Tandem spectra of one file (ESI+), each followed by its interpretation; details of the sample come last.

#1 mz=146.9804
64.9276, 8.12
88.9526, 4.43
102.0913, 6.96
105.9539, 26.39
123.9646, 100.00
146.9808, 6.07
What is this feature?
Reads as inorganic or metal-containing ion. Observed at 4.0 min.

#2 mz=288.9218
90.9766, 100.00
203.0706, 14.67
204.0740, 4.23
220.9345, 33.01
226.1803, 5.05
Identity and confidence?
Reads as inorganic or metal-containing ion. Observed at 4.0 min.

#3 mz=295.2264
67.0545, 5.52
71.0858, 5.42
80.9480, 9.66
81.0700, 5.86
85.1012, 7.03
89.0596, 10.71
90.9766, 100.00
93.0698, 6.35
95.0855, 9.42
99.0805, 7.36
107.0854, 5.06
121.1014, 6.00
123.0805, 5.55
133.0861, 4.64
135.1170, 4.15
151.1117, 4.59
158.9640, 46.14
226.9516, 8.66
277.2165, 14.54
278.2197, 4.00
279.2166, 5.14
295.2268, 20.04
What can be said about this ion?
C18H31O3+; most likely C18H30O3 as [M+H]+. No structure assigned. Much of the strong signal is not assigned to this ion. Observed at 4.1 min.

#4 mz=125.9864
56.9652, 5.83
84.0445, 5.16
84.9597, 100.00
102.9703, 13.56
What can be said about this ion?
Probably not a sample metabolite as such: calcium adduct ion, CaC3H4NO2+. Observed at 4.1 min.

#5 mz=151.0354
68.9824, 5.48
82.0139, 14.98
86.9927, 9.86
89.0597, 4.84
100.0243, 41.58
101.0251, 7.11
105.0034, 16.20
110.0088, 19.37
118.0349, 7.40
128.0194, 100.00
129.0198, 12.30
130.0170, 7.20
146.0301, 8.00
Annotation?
Probably not a sample metabolite as such: magnesium adduct ion, MgC5H7N2O2+. Observed at 3.9 min.

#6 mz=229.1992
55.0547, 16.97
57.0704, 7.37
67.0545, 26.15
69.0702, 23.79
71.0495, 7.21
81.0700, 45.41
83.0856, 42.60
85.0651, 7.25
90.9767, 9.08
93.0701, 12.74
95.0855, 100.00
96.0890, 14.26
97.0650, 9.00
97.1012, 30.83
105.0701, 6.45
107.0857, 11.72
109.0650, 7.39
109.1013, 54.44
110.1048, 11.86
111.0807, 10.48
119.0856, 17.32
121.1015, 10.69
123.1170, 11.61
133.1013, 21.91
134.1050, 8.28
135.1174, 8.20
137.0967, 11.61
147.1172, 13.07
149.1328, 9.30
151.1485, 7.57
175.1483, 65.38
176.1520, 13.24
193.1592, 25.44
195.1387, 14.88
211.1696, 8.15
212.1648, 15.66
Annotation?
Tentatively 13-aminotridec-8-enoic acid, NCCCCC=CCCCCCCC(=O)O or a related isomer (C13H25NO2, [M+H]+). Class: Fatty Acyls. What was isolated is the M+1 isotope of that ion. Observed at 4.0 min.

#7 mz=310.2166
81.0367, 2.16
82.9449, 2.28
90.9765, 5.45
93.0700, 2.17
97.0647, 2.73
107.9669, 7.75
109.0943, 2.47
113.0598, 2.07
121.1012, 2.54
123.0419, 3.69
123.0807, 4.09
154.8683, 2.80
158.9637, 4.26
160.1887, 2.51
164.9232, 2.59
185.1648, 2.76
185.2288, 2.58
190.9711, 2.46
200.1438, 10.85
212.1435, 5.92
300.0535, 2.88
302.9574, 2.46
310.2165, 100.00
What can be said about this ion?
C21H28NO+; most likely C21H27NO as [M+H]+. No structure assigned. Observed at 4.1 min.

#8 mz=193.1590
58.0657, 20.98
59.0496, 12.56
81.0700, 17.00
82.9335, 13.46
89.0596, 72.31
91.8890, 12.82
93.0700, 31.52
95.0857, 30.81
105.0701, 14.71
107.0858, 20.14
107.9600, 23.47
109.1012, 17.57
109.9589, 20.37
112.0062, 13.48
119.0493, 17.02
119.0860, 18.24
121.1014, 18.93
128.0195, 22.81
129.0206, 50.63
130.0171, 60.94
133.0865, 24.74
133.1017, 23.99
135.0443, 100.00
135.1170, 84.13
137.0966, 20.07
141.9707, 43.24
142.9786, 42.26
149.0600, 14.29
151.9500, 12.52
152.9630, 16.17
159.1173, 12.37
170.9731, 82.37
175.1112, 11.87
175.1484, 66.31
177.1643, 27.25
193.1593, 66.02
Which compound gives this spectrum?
Ion formula probably C13H21O+. Much of the strong signal is not assigned to this ion. Observed at 4.1 min.

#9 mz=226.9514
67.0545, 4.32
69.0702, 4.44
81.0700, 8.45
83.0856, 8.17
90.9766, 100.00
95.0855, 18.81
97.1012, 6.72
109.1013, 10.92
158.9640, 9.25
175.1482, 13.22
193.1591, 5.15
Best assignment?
Probably not a sample metabolite as such: salt cluster ion, C3HO4F3Na3+. Observed at 4.0 min.

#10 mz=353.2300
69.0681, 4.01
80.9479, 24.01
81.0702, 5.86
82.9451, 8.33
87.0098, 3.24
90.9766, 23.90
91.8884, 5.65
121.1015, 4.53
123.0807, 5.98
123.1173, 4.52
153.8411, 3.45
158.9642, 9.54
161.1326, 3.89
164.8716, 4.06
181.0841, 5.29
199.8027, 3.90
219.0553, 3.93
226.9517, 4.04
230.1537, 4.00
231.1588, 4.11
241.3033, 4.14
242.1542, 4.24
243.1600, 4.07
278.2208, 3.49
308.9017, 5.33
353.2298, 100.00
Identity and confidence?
Ion formula probably C18H34NaO5+. This scan alone may not settle the call. Observed at 4.1 min.

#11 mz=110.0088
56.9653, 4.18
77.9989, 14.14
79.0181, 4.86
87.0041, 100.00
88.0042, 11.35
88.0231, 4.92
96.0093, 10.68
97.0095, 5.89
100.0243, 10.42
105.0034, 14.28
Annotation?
Probably not a sample metabolite as such: magnesium adduct ion, MgC3H4NO2+. Observed at 3.9 min.

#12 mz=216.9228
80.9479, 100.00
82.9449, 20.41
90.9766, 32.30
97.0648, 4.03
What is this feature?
Probably not a sample metabolite as such: salt cluster ion, C2O2ClF3Na3+. Observed at 4.1 min.

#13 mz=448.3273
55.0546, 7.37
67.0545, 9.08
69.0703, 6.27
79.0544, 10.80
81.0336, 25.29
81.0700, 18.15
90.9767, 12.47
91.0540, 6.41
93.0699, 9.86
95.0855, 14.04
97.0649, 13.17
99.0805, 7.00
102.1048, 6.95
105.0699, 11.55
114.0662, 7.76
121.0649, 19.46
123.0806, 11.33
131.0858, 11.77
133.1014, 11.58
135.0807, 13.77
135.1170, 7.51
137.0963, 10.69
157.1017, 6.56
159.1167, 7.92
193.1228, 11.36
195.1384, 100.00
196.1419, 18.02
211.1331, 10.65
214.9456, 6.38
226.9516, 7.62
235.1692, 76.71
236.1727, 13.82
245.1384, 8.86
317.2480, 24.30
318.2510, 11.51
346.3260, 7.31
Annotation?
Ion formula probably C23H46NO7+. This ion alone may not settle the call. Observed at 4.0 min.
Peak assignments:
- 317.2480 C21H33O2+ (C2H13NO5 lost)
- 245.1384 C12H21O5+
- 235.1692 C15H23O2+
- 211.1331 C12H19O3+
- 195.1384 C12H19O2+
- 193.1228 C12H17O2+
- 159.1167 C12H15+
- 157.1017 C12H13+
- 137.0963 C9H13O+
- 135.1170 C10H15+
- 135.0807 C9H11O+
- 133.1014 C10H13+
- 131.0858 C10H11+
- 123.0806 C8H11O+
- 121.0649 C8H9O+
- 105.0699 C8H9+
- 99.0805 C6H11O+
- 97.0649 C6H9O+
- 95.0855 C7H11+
- 93.0699 C7H9+
- 91.0540 C7H7+
- 81.0700 C6H9+
- 81.0336 C5H5O+
- 79.0544 C6H7+
- 69.0703 C5H9+
- 67.0545 C5H7+
- 55.0546 C4H7+

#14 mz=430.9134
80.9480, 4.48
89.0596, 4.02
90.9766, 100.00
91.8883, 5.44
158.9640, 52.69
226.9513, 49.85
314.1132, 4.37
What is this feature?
Probably not a sample metabolite as such: salt cluster ion, C6H6O12Na7+. Observed at 4.0 min.

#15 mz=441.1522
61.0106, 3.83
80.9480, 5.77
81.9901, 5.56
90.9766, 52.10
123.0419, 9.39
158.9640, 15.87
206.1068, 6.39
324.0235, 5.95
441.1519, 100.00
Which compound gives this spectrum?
Ion formula probably C22H26NaO8+. Observed at 4.0 min.

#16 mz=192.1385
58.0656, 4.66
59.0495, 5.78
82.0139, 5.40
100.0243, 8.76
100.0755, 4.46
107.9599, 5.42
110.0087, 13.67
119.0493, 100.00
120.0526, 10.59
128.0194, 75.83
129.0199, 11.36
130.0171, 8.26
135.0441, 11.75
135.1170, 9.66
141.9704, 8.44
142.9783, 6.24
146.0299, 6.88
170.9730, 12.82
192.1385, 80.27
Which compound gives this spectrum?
The ion is C12H18NO+. Observed at 4.0 min.

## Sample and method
Species: Homo sapiens
Mass spectrometer: Q Exactive
Preparation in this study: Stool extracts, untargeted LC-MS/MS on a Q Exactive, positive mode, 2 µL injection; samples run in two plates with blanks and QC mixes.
Sample metadata: material: stool; clinical group: schizophrenia; method: positive mode, Q Exactive
Dataset: Schizophrenia and aging study
